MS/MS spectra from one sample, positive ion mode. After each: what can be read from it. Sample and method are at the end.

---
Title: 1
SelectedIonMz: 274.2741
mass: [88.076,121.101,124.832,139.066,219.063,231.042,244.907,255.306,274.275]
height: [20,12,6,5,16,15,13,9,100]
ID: Ion formula C16H36NO2+; adduct and structure open. It comes off at 10.9 min.

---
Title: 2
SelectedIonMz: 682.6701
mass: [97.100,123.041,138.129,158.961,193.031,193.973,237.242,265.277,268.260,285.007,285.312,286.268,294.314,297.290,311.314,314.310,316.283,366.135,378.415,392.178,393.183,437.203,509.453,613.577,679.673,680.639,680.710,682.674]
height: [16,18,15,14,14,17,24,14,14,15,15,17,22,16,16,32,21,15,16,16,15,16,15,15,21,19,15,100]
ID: Best ion formula, uncertain: C43H88NO4+. Some main peaks are unassigned, so the spectrum may be mixed. It comes off at 10.9 min.

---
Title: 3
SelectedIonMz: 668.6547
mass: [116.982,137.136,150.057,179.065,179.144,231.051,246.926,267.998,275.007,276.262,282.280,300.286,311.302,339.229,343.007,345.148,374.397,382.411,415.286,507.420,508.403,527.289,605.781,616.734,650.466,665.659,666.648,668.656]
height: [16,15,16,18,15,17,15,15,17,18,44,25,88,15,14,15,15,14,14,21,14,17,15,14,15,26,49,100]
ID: Best ion formula, uncertain: C42H86NO4+. Some main peaks are unassigned, so the spectrum may be mixed. It comes off at 10.8 min.

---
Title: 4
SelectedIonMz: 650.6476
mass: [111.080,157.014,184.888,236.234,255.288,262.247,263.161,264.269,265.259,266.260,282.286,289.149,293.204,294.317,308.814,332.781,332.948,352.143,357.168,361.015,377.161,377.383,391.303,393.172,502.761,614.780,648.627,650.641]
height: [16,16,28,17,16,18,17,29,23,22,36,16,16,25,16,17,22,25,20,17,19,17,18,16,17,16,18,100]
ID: Best ion formula, uncertain: C42H84NO3+. This scan alone may not settle the call. Some main peaks are unassigned, so the spectrum may be mixed. It comes off at 10.9 min.

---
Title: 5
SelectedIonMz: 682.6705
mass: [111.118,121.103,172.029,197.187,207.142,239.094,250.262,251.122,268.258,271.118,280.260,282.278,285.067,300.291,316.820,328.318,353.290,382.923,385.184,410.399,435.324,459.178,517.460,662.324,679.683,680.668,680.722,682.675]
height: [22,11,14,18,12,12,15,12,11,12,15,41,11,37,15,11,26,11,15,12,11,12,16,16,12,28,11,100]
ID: Best ion formula, uncertain: C43H88NO4+. It comes off at 10.8 min.

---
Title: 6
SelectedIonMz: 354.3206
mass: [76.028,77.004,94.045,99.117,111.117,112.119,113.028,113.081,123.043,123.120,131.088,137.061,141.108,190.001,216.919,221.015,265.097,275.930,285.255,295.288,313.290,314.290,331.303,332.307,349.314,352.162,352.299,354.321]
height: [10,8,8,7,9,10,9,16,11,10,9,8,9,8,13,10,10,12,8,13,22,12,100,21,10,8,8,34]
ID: By mass alone: 111.117 C8H15+, 99.117 C7H15+. No confident formula. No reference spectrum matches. It comes off at 10.8 min.

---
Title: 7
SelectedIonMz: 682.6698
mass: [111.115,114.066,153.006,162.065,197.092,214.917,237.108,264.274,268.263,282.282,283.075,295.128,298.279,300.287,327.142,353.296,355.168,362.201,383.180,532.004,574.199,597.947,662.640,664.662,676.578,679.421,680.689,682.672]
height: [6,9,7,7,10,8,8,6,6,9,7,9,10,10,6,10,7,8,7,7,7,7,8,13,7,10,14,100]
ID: Best ion formula, uncertain: C43H88NO4+. It comes off at 10.9 min.

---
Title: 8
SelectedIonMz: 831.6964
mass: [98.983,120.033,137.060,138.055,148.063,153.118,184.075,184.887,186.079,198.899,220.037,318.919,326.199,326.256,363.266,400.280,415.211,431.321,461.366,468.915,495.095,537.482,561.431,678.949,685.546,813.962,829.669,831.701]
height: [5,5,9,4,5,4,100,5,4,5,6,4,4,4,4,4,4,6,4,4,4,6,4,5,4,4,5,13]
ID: Tentatively the lipid SM 42:1;O3 (C47H95N2O7P, [M+H]+). (p = 0.57). It comes off at 10.9 min.
Peak assignments: 137.060 C8H9O2+; 138.055 C7H8NO2+; 184.075 C12H10NO+; 220.037 C7H11NO5P+; 400.280 C18H43NO6P+; 831.701 precursor

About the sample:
Organism: Citrus sinensis
Acquired on: maXis 4G
Preparation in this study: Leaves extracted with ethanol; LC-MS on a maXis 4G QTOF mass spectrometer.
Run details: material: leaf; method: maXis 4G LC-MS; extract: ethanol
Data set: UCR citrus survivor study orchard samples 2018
